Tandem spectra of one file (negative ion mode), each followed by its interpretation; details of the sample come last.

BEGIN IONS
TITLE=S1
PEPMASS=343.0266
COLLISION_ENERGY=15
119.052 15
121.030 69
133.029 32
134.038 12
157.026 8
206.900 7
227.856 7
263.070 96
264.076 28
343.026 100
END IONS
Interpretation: [M+Na-2H]- of C15H14O6S; a weak lead is O=S(=O)(O)Oc1ccc(C2COc3cc(O)ccc3C2)cc1 or something close to it. This ion alone may not settle the call. (p = 0.52). Eluted at 4.9 min.
Peaks: m/z 343.026 precursor | m/z 263.070 C15H12NaO3- | m/z 157.026 C8H6NaO2- | m/z 133.029 C8H5O2- | m/z 121.030 C7H5O2- | m/z 119.052 C8H7O-

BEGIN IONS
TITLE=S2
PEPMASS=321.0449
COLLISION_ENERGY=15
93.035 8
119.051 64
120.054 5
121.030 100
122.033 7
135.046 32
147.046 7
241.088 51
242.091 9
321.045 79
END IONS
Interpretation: [M-H]- of C15H14O6S; a weak lead is O=S(=O)(O)Oc1ccc(C2COc3cc(O)ccc3C2)cc1 or something close to it. (p = 0.52). Eluted at 5.0 min.
Peaks: m/z 321.045 precursor | m/z 241.088 C15H13O3- | m/z 147.046 C9H7O2- | m/z 135.046 C8H7O2- | m/z 121.030 C7H5O2- | m/z 119.051 C8H7O- | m/z 93.035 C6H5O-
Possible structures for C15H14O6S [M-H]- (probability): 0.29 O=S(=O)(O)Oc1ccc(C2COc3cc(O)ccc3C2)cc1 | 0.03 O=S(=O)(O)Oc1ccc(C2CCc3ccc(O)cc3O2)cc1 (in silico) | 0.68 none of these

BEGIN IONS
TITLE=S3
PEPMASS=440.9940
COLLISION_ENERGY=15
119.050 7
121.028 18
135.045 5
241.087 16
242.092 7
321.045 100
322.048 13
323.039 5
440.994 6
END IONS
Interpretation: Formula candidates: C11H14N4O9PS2- (score 0.08, explains 83%). Eluted at 5.0 min.

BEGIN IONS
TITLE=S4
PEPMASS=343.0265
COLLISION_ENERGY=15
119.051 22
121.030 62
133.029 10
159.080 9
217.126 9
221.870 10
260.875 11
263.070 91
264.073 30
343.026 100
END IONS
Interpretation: Ion formula probably C15H12NaO6S-. This ion alone may not settle the call. (p = 0.82). Eluted at 5.1 min.
Peaks: m/z 343.026 precursor | m/z 263.070 C15H12NaO3- | m/z 121.030 C7H5O2- | m/z 119.051 C8H7O-

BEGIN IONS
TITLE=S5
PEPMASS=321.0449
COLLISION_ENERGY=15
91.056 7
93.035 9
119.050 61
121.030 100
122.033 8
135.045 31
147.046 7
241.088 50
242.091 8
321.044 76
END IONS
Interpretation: [M-H]- of C15H14O6S; a weak lead is O=S(=O)(O)Oc1ccc(C2COc3cc(O)ccc3C2)cc1 or something close to it. (p = 0.52). Eluted at 5.1 min.
Peaks: m/z 321.044 precursor | m/z 241.088 C15H13O3- | m/z 147.046 C9H7O2- | m/z 135.045 C8H7O2- | m/z 121.030 C7H5O2- | m/z 119.050 C8H7O- | m/z 93.035 C6H5O- | m/z 91.056 C7H7-
Possible structures for C15H14O6S [M-H]- (probability): 0.29 O=S(=O)(O)Oc1ccc(C2COc3cc(O)ccc3C2)cc1 | 0.03 O=S(=O)(O)Oc1ccc(C2CCc3ccc(O)cc3O2)cc1 (in silico) | 0.68 none of these

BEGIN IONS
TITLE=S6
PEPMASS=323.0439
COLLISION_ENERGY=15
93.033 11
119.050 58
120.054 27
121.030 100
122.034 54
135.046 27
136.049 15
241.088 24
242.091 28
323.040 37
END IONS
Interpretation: Formula candidates: C13H12N2O6P- (score 0.47, explains 70%). Eluted at 5.2 min.

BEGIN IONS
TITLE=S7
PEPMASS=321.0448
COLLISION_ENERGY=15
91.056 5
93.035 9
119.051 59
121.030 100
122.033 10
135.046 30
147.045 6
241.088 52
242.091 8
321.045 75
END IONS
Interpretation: [M-H]- of C15H14O6S; a weak lead is O=S(=O)(O)Oc1ccc(C2COc3cc(O)ccc3C2)cc1 or something close to it. (p = 0.52). Eluted at 5.3 min.
Peaks: m/z 321.045 precursor | m/z 241.088 C15H13O3- | m/z 147.045 C9H7O2- | m/z 135.046 C8H7O2- | m/z 121.030 C7H5O2- | m/z 119.051 C8H7O- | m/z 93.035 C6H5O- | m/z 91.056 C7H7-
Possible structures for C15H14O6S [M-H]- (probability): 0.29 O=S(=O)(O)Oc1ccc(C2COc3cc(O)ccc3C2)cc1 | 0.03 O=S(=O)(O)Oc1ccc(C2CCc3ccc(O)cc3O2)cc1 (in silico) | 0.68 none of these

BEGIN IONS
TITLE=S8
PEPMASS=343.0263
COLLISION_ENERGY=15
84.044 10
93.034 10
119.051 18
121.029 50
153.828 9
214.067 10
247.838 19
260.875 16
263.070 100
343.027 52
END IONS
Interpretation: Ion formula probably C15H12NaO6S-. This ion alone may not settle the call. (p = 0.82). Eluted at 5.3 min.
Peaks: m/z 343.027 precursor | m/z 263.070 C15H12NaO3- | m/z 121.029 C7H5O2- | m/z 119.051 C8H7O- | m/z 93.034 C6H5O-

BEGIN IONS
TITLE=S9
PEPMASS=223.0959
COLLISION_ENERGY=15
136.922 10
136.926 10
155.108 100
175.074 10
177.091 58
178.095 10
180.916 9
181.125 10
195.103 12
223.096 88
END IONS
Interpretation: Ion formula probably C10H16NaO4-. This ion alone may not settle the call. (p = 0.79). Eluted at 5.4 min.
Peaks: m/z 223.096 precursor | m/z 177.091 C9H14NaO2- | m/z 175.074 C9H12NaO2- | m/z 155.108 C9H15O2-

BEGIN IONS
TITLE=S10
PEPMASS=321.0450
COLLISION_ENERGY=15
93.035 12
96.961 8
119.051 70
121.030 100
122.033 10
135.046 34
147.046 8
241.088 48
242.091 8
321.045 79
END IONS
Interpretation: [M-H]- of C15H14O6S; a weak lead is O=S(=O)(O)Oc1ccc(C2COc3cc(O)ccc3C2)cc1 or something close to it. (p = 0.51). Eluted at 5.4 min.
Peaks: m/z 321.045 precursor | m/z 241.088 C15H13O3- | m/z 147.046 C9H7O2- | m/z 135.046 C8H7O2- | m/z 121.030 C7H5O2- | m/z 119.051 C8H7O- | m/z 96.961 HO4S- | m/z 93.035 C6H5O-
Possible structures for C15H14O6S [M-H]- (probability): 0.13 O=S(=O)(O)Oc1ccc(C2COc3cc(O)ccc3C2)cc1 | 0.05 O=S(=O)(O)Oc1ccc2c(c1)OC(c1ccc(O)cc1)CC2 (in silico) | 0.04 O=S(=O)(O)Oc1ccc(C2CCc3ccc(O)cc3O2)cc1 (in silico) | 0.78 none of these

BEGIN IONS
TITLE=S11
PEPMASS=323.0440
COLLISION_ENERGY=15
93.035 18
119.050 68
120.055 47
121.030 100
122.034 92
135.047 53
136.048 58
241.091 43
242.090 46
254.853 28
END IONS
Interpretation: Formula candidates: C13H12N2O6P- (score 0.50, explains 67%). Top candidate: [M-H]- of C13H13N2O6P. Under C13H12N2O6P-: fragments: 121.030 C7H5O2-, 119.050 C8H7O-, 93.035 C6H5O-. Eluted at 5.4 min.

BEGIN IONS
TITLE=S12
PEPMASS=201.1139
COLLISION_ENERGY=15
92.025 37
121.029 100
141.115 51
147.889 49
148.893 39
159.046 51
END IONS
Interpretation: The ion is C10H17O4-. This scan alone may not settle the call. Eluted at 5.5 min.

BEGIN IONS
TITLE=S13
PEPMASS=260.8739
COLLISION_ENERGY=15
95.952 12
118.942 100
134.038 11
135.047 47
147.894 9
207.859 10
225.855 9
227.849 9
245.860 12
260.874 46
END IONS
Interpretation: Reads as inorganic or metal-containing ion. This scan alone may not settle the call. (p = 0.78). Eluted at 5.5 min.

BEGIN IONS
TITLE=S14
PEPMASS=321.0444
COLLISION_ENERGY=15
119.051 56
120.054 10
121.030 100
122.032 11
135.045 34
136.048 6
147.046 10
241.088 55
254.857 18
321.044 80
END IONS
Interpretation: [M-H]- of C15H14O6S; a weak lead is O=S(=O)(O)Oc1ccc(C2COc3cc(O)ccc3C2)cc1 or something close to it. (p = 0.52). Eluted at 5.5 min.
Peaks: m/z 321.044 precursor | m/z 241.088 C15H13O3- | m/z 147.046 C9H7O2- | m/z 135.045 C8H7O2- | m/z 121.030 C7H5O2- | m/z 119.051 C8H7O-
Possible structures for C15H14O6S [M-H]- (probability): 0.29 O=S(=O)(O)Oc1ccc(C2COc3cc(O)ccc3C2)cc1 | 0.03 O=S(=O)(O)Oc1ccc(C2CCc3ccc(O)cc3O2)cc1 (in silico) | 0.68 none of these

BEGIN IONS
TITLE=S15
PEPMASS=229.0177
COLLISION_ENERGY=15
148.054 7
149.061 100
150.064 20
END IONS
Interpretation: Likely formula C9H10O5S ([M-H]-, ion C9H9O5S-). This scan alone may not settle the call. (p = 0.92). Eluted at 5.6 min.
Peaks: m/z 149.061 C9H9O2-
Possible structures for C9H10O5S [M-H]- (probability): 0.28 [2-hydroxy-5-(prop-2-en-1-yl)phenyl]oxidanesulfonic acid, C=CCc1ccc(O)c(OS(=O)(=O)O)c1 | 0.13 4-allylpyrocatechol sulfate, C=CCc1ccc(OS(=O)(=O)O)c(O)c1 | 0.59 none of these

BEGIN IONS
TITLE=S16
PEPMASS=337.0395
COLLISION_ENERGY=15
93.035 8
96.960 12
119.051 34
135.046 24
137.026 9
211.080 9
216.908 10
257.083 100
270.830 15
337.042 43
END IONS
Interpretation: Ion formula probably C15H13O7S-. (p = 0.54). Eluted at 5.6 min.
Peaks: m/z 337.042 precursor | m/z 257.083 C15H13O4- | m/z 135.046 C8H7O2- | m/z 119.051 C8H7O- | m/z 96.960 HO4S- | m/z 93.035 C6H5O-

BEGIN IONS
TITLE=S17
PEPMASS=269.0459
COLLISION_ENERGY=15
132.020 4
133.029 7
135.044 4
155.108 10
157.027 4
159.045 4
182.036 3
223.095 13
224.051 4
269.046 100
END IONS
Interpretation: The ion is C15H9O5-. Eluted at 5.6 min.

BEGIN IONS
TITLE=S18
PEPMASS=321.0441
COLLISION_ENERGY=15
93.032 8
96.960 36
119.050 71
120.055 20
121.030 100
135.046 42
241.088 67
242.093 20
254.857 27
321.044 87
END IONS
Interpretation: [M-H]- of C15H14O6S; a weak lead is O=S(=O)(O)Oc1ccc(C2COc3cc(O)ccc3C2)cc1 or something close to it. (p = 0.50). Eluted at 5.7 min.
Peaks: m/z 321.044 precursor | m/z 241.088 C15H13O3- | m/z 135.046 C8H7O2- | m/z 121.030 C7H5O2- | m/z 119.050 C8H7O- | m/z 96.960 HO4S-
Possible structures for C15H14O6S [M-H]- (probability): 0.13 O=S(=O)(O)Oc1ccc(C2COc3cc(O)ccc3C2)cc1 | 0.05 O=S(=O)(O)Oc1ccc2c(c1)OC(c1ccc(O)cc1)CC2 (in silico) | 0.04 O=S(=O)(O)Oc1ccc(C2CCc3ccc(O)cc3O2)cc1 (in silico) | 0.78 none of these

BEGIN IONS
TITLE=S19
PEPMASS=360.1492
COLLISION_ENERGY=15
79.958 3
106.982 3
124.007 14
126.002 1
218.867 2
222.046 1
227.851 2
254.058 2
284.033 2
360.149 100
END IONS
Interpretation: Formula candidates: C16H26NO6S- (score 0.19, explains 52%). Eluted at 5.7 min.

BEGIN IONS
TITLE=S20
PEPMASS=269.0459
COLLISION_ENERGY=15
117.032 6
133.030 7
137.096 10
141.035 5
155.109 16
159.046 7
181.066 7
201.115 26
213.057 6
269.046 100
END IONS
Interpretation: Ion formula probably C15H9O5-. The spectrum may be mixed. Eluted at 5.8 min.

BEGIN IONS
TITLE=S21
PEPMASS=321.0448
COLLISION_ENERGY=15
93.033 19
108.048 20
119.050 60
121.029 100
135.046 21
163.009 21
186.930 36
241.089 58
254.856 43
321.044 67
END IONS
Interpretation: Ion formula probably C15H13O6S-. (p = 0.86). Eluted at 5.9 min.
Peaks: m/z 321.044 precursor | m/z 241.089 C15H13O3- | m/z 135.046 C8H7O2- | m/z 121.029 C7H5O2- | m/z 119.050 C8H7O- | m/z 93.033 C6H5O-

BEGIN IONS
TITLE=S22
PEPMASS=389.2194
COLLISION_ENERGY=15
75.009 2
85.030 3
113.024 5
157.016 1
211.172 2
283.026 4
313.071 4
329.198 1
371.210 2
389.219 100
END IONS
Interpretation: The ion is C19H33O8-. This scan alone may not settle the call. Eluted at 5.9 min.

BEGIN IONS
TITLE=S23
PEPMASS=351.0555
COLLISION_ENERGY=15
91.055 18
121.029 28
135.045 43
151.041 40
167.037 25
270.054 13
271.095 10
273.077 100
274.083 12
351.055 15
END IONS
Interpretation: Likely formula C16H16O7S ([M-H]-, ion C16H15O7S-). This scan alone may not settle the call. (p = 0.92). Eluted at 6.0 min.
Peaks: m/z 351.055 precursor | m/z 273.077 C15H13O5- | m/z 167.037 C8H7O4- | m/z 151.041 C8H7O3- | m/z 135.045 C8H7O2- | m/z 121.029 C7H5O2- | m/z 91.055 C7H7-

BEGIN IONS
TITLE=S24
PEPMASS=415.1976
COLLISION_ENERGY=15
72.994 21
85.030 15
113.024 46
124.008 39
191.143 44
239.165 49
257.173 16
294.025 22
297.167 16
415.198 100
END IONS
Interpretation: Ion formula probably C20H31O9-. Eluted at 6.3 min.

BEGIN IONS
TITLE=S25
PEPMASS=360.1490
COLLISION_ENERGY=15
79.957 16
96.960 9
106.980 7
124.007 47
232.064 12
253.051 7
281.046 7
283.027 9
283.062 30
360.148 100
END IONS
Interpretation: Formula candidates: C16H26NO6S- (score 0.46, explains 59%). Eluted at 6.7 min.

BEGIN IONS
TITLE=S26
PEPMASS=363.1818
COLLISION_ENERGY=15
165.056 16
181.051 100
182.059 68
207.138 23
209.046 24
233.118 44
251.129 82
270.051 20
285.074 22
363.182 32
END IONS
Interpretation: Ion formula probably C20H27O6-. (p = 0.83). Eluted at 7.0 min.
Peaks: m/z 363.182 precursor | m/z 251.129 C14H19O4- | m/z 233.118 C14H17O3- | m/z 209.046 C10H9O5- | m/z 207.138 C13H19O2- | m/z 181.051 C9H9O4- | m/z 165.056 C9H9O3-

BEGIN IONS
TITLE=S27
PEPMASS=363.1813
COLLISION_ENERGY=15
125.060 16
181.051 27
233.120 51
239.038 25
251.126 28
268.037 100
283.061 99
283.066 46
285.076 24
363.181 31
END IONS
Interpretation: Ion formula probably C20H27O6-. Some main peaks are unassigned, so the spectrum may be mixed. Eluted at 7.4 min.

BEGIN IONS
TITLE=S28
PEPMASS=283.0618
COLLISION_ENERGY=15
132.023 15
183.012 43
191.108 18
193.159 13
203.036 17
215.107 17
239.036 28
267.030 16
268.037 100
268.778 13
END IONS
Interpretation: Likely formula C16H12O5 ([M-H]-, ion C16H11O5-). Eluted at 7.4 min.

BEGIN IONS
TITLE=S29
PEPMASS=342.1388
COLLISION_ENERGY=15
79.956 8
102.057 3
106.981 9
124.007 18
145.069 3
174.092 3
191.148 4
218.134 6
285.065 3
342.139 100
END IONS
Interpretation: Formula candidates: C16H24NO5S- (score 0.40, explains 68%). Eluted at 7.4 min.

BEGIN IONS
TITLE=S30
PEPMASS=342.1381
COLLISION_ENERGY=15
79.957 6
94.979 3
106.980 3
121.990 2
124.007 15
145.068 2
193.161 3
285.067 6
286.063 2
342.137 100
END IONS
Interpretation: Ion formula probably C16H24NO5S-. (p = 0.54). Eluted at 7.5 min.
Peaks: m/z 342.137 precursor | m/z 193.161 C13H21O- | m/z 145.068 C7H13OS- | m/z 124.007 C2H6NO3S- | m/z 121.990 C2H4NO3S- | m/z 106.980 C2H3O3S-

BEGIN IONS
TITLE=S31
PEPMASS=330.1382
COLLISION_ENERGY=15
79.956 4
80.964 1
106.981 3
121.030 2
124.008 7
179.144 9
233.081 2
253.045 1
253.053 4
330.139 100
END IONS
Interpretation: Ion formula probably C15H24NO5S-. (p = 0.61). Eluted at 7.7 min.
Peaks: m/z 330.139 precursor | m/z 253.053 C12H13O4S- | m/z 233.081 C13H13O4- | m/z 179.144 C12H19O- | m/z 124.008 C2H6NO3S- | m/z 121.030 C7H5O2- | m/z 106.981 C2H3O3S- | m/z 80.964 HO3S-

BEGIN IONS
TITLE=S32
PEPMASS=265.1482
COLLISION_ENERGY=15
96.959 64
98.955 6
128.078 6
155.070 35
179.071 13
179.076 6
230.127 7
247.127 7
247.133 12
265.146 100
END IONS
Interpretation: Ion formula probably C12H25O4S-. Eluted at 7.8 min.

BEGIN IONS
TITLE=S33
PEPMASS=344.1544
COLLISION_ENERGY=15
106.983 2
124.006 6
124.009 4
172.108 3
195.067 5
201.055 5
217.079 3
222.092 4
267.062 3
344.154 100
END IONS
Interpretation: Likely formula C16H27NO5S ([M-H]-, ion C16H26NO5S-). This scan alone may not settle the call. (p = 0.91). Eluted at 7.9 min.
Peaks: m/z 344.154 precursor | m/z 222.092 C15H12NO- | m/z 195.067 C10H11O4-

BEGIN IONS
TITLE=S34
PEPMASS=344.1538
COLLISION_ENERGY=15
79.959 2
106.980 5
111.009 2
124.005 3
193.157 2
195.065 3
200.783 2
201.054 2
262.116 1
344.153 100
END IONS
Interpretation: Likely formula C16H27NO5S ([M-H]-, ion C16H26NO5S-). This scan alone may not settle the call. (p = 0.91). Eluted at 8.0 min.
Peaks: m/z 344.153 precursor | m/z 195.065 C10H11O4- | m/z 111.009 C5H3O3- | m/z 106.980 C2H3O3S-

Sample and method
Instrument: Waters SYNAPT G2-S
